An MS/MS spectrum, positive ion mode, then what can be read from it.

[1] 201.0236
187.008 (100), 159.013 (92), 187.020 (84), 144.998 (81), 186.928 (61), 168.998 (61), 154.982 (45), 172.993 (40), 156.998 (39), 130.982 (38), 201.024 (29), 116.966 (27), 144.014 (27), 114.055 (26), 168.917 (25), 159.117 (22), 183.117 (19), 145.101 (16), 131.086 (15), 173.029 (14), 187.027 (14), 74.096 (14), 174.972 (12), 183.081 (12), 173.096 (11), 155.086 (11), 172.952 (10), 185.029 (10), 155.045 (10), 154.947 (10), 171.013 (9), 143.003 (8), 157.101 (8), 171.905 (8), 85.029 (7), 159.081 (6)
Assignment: Precursor loses C2H4 to 172.993, CH4O to 168.998, C2H2O to 159.013, C2H6O to 154.982. Fragments with one fitting formula: 85.029 C4H5O2+. Elutes at 1552 s.

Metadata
MS platform: Q Exactive HF
Preparation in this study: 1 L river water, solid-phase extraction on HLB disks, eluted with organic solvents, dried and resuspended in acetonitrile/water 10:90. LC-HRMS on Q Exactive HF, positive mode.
Material: river surface water
Method: LC-HRMS Q Exactive HF, positive mode
Extract: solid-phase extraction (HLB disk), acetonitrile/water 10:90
Setting: river, Luxembourg monitoring
Project: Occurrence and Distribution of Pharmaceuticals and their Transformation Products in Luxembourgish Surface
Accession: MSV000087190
